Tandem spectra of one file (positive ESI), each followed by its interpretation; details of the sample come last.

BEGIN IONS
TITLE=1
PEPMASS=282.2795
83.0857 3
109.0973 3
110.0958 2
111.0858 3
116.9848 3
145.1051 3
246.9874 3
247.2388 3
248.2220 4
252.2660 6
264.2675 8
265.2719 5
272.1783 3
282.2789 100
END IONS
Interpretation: The ion is C18H36NO+. RT = 6.7 min

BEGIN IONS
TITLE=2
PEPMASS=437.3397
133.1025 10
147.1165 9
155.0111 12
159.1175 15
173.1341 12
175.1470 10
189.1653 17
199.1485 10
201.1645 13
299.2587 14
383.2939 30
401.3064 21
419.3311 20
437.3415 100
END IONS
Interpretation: Ion formula probably C30H45O2+. A better scan would help confirm this. RT = 6.8 min.
Peak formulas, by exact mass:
133.1025 C10H13+
147.1165 C11H15+
159.1175 C12H15+
173.1341 C13H17+
189.1653 C14H21+
199.1485 C15H19+
201.1645 C15H21+
383.2939 C26H39O2+ (C4H6 lost)
419.3311 C30H43O+ (H2O lost)
437.3415 precursor

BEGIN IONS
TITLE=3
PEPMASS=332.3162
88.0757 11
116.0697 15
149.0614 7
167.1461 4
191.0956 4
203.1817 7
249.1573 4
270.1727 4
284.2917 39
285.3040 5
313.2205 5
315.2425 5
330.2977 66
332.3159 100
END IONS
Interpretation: Ion formula probably C19H42NO3+. RT = 7.0 min

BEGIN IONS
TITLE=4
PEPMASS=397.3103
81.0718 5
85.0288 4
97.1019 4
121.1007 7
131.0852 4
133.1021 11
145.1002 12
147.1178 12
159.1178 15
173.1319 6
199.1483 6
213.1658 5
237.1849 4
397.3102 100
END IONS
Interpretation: Ion C27H41O2+, likely [M+H-2H2O]+ of C27H44O4; structure open. Likely class: Steroids and steroid derivatives. RT = 6.9 min.
Peak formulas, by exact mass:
85.0288 C4H5O2+
97.1019 C7H13+
121.1007 C9H13+
131.0852 C10H11+
133.1021 C10H13+
145.1002 C11H13+
147.1178 C11H15+
159.1178 C12H15+
173.1319 C13H17+
199.1483 C15H19+
213.1658 C16H21+
237.1849 C15H25O2+
397.3102 precursor

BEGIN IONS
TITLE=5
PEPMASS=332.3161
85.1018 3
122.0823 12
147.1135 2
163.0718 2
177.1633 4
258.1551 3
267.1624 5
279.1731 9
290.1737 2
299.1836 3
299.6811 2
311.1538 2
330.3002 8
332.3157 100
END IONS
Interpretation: Ion formula probably C19H42NO3+. RT = 6.7 min

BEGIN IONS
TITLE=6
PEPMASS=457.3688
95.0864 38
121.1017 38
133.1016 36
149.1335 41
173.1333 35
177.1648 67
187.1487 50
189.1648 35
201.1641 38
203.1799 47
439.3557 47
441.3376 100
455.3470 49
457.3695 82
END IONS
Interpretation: Ion C30H49O3+, likely [M+H]+ of C30H48O3; structure open. Likely class: Prenol lipids. RT = 6.7 min.
Peak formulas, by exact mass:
95.0864 C7H11+
121.1017 C9H13+
133.1016 C10H13+
149.1335 C11H17+
173.1333 C13H17+
177.1648 C13H21+
187.1487 C14H19+
189.1648 C14H21+
201.1641 C15H21+
203.1799 C15H23+
439.3557 C30H47O2+ (H2O lost)
441.3376 C29H45O3+ (CH4 lost)
457.3695 precursor

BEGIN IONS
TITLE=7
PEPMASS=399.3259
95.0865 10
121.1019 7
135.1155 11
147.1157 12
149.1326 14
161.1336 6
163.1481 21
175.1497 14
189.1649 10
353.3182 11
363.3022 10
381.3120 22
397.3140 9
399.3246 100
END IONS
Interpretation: The ion is C27H43O2+. RT = 7.0 min.
Peak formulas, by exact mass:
95.0865 C7H11+
121.1019 C9H13+
149.1326 C11H17+
161.1336 C12H17+
163.1481 C12H19+
175.1497 C13H19+
189.1649 C14H21+
353.3182 C26H41+ (CH2O2 lost)
399.3246 precursor

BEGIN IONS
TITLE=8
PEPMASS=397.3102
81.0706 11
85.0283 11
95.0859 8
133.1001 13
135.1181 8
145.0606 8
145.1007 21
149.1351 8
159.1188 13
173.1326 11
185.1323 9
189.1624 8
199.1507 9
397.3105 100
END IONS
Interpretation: Ion formula probably C27H41O2+. RT = 6.9 min

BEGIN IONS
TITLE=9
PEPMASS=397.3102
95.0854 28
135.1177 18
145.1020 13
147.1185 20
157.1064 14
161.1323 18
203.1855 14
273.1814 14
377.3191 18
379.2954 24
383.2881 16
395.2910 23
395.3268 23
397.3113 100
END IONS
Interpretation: Ion formula probably C27H41O2+. RT = 6.8 min

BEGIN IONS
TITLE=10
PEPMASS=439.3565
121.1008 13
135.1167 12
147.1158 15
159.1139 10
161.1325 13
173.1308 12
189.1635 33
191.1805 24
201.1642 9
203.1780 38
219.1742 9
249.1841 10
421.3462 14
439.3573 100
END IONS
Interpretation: The ion is C30H47O2+. RT = 6.9 min.
Structure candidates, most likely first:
Katonic acid, CC1(C(=O)O)CCC2(C)CCC3(C)C(=CCC4C5(C)CCC(O)C(C)(C)C5CCC43C)C2C1 as [M+H-H2O]+: 0.16
Ursolic acid, CC1CCC2(C(=O)O)CCC3(C)C(=CCC4C5(C)CCC(O)C(C)(C)C5CCC43C)C2C1C as [M+H-H2O]+: 0.14
Oleanolic acid, CC1(C)CCC2(C(=O)O)CCC3(C)C(=CCC4C5(C)CCC(O)C(C)(C)C5CCC43C)C2C1 as [M+H-H2O]+: 0.12
CC1(C)CCC2(C=O)CCC3(C)C(=CCC4C5(C)CCC(=O)C(C)(C)C5CCC43C)C2C1 as [M+H]+: 0.04
not listed: 0.54
Peak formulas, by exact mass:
121.1008 C9H13+
135.1167 C10H15+
161.1325 C12H17+
189.1635 C14H21+
191.1805 C14H23+
201.1642 C15H21+
219.1742 C15H23O+
249.1841 C16H25O2+
421.3462 C30H45O+ (H2O lost)
439.3573 precursor

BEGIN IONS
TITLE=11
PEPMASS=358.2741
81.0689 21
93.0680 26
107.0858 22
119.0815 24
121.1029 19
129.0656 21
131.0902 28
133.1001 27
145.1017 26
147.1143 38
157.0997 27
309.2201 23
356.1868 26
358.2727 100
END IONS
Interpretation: Ion formula probably C23H36NO2+. Much of the strong signal is not assigned to this ion. RT = 6.8 min

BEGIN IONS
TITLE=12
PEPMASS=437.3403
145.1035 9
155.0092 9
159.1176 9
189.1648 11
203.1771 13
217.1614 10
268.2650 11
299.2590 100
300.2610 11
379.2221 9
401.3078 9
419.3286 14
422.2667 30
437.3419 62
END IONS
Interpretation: Ion formula probably C30H45O2+. Much of the strong signal is not assigned to this ion. RT = 6.8 min

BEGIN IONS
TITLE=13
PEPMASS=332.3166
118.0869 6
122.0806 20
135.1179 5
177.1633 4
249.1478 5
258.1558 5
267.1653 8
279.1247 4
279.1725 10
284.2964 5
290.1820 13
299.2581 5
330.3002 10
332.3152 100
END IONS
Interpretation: Ion formula probably C19H42NO3+. RT = 6.7 min

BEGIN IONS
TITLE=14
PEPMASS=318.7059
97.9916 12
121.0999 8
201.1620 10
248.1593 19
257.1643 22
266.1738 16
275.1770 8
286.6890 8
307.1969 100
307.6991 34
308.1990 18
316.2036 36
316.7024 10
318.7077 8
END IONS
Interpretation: Not annotated. RT = 7.0 min

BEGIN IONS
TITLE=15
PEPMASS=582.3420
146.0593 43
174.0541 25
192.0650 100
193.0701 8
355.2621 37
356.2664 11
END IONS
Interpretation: Formula candidates: C32H49NNaO7+, score 0.23. RT = 6.7 min

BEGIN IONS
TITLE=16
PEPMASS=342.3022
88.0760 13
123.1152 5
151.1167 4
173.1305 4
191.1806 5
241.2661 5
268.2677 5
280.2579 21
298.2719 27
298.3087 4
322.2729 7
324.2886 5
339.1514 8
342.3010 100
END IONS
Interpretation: Ion formula probably C20H40NO3+. RT = 6.7 min

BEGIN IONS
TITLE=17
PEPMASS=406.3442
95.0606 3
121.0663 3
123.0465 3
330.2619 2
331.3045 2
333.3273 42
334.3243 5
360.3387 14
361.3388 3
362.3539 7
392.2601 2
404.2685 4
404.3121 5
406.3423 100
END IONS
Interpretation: Ion formula probably C24H44N3O2+. A better scan would help confirm this. RT = 6.7 min.
Peak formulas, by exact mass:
95.0606 C5H7N2+
333.3273 C22H41N2+ (C2H3NO2 lost)
360.3387 C23H42N3+ (CH2O2 lost)
362.3539 C23H44N3+ (CO2 lost)
406.3423 precursor

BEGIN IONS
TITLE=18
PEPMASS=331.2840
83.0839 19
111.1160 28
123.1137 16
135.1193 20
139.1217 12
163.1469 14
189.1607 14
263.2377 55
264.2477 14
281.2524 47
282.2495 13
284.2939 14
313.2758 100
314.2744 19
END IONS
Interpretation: The ion is C19H39O4+. RT = 6.8 min

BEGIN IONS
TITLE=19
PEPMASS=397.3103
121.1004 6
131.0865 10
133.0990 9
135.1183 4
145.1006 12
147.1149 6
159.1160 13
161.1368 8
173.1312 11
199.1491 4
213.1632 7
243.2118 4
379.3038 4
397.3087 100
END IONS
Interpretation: The ion is C27H41O2+. RT = 6.9 min

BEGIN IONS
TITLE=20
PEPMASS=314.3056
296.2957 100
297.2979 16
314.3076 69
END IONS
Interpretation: The ion is C19H40NO2+. A better scan would help confirm this. RT = 7.0 min.
Peak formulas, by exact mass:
296.2957 C19H38NO+ (H2O lost)
314.3076 precursor

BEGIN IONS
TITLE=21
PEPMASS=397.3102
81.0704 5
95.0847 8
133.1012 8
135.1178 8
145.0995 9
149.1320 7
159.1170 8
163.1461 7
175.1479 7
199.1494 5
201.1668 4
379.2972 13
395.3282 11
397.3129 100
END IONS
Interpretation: Ion formula probably C27H41O2+. RT = 6.8 min.
Peak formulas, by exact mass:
81.0704 C6H9+
95.0847 C7H11+
133.1012 C10H13+
135.1178 C10H15+
149.1320 C11H17+
159.1170 C12H15+
175.1479 C13H19+
199.1494 C15H19+
379.2972 C27H39O+ (H2O lost)
397.3129 precursor

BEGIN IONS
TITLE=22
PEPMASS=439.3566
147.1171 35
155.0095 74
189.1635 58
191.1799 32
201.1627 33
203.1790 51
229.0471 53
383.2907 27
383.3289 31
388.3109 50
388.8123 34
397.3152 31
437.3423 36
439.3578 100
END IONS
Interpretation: Ion formula probably C30H47O2+. RT = 6.9 min

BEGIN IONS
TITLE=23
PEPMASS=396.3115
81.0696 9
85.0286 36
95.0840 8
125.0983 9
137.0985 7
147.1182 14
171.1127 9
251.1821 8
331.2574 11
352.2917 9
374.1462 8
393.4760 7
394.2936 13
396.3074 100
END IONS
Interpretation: Formula candidates: C23H42NO4+, score 0.28. Small ions: 147.1182 C11H15+, 85.0286 C4H5O2+, 81.0696 C6H9+. RT = 6.6 min

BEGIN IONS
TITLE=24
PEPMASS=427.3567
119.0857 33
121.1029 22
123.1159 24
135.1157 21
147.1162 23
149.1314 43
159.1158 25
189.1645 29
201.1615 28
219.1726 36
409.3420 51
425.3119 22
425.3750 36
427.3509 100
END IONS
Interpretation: Small ions: 119.0857 C9H11+. RT = 6.8 min

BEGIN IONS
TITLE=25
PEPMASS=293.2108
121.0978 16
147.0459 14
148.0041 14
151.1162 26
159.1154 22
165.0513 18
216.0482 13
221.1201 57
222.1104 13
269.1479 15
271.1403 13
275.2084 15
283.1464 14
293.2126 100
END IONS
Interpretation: The ion is C18H29O3+. A better scan would help confirm this. Much of the strong signal is not assigned to this ion. RT = 6.9 min

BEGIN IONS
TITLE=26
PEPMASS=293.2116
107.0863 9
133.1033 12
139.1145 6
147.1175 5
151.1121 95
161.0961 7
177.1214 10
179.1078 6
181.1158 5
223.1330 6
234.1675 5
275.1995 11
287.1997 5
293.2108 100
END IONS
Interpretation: Ion C18H29O3+, likely [M+H]+ of C18H28O3; structure open. RT = 6.8 min.
Structure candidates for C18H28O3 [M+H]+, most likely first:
CCC=CCCOC(=O)CC1CCC(=O)C1CC=CCC: 0.09
Mueggelone, CCC=CCC1OC1C=CC1CCCCCCCC(=O)O1: 0.05
not listed: 0.86
Peak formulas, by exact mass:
107.0863 C8H11+
147.1175 C11H15+
151.1121 C10H15O+
161.0961 C11H13O+
179.1078 C11H15O2+
223.1330 C13H19O3+ (C5H10 lost)
275.1995 C18H27O2+ (H2O lost)
293.2108 precursor

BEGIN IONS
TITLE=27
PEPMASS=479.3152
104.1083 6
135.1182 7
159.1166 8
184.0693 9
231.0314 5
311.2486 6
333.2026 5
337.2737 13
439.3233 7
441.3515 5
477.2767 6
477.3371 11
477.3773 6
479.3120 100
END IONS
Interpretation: Ion formula probably C26H43N2O6+. A better scan would help confirm this. RT = 6.9 min

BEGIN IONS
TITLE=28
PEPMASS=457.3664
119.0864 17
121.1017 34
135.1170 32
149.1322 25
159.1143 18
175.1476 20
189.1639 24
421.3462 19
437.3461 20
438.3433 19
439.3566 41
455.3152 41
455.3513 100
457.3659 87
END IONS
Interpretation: Ion C30H49O3+, likely [M+H]+ of C30H48O3; structure open. RT = 6.7 min.
Structure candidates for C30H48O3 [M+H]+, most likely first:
Polpunonic acid, CC1C(=O)CCC2C1(C)CCC1C2(C)CCC2(C)C3CC(C)(C(=O)O)CCC3(C)CCC12C: 0.07
Bryonolic acid, CC1(C(=O)O)CCC2(C)CCC3(C)C4=C(CCC3(C)C2C1)C1(C)CCC(O)C(C)(C)C1CC4: 0.06
Oleanolic acid, CC1(C)CCC2(C(=O)O)CCC3(C)C(=CCC4C5(C)CCC(O)C(C)(C)C5CCC43C)C2C1: 0.04
Betulinic Acid, C=C(C)C1CCC2(C(=O)O)CCC3(C)C(CCC4C5(C)CCC(O)C(C)(C)C5CCC43C)C12: 0.03
Katonic acid, CC1(C(=O)O)CCC2(C)CCC3(C)C(=CCC4C5(C)CCC(O)C(C)(C)C5CCC43C)C2C1: 0.03
not listed: 0.77
Peak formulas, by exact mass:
119.0864 C9H11+
121.1017 C9H13+
135.1170 C10H15+
149.1322 C11H17+
175.1476 C13H19+
189.1639 C14H21+
421.3462 C30H45O+ (2 H2O lost)
439.3566 C30H47O2+ (H2O lost)
457.3659 precursor

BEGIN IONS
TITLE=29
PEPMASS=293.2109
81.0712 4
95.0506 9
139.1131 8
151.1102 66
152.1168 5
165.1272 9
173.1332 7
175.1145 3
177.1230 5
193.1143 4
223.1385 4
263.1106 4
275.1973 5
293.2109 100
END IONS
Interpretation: Ion C18H29O3+, likely [M+H]+ of C18H28O3; structure open. RT = 6.8 min

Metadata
Sample origin: Mus musculus
Mass spectrometer: maXis
Study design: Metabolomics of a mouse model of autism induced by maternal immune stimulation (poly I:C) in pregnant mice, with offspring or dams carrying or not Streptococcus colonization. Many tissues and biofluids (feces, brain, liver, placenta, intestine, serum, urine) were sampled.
Treatment: saline, Streptococcus
Material: cecum
Project: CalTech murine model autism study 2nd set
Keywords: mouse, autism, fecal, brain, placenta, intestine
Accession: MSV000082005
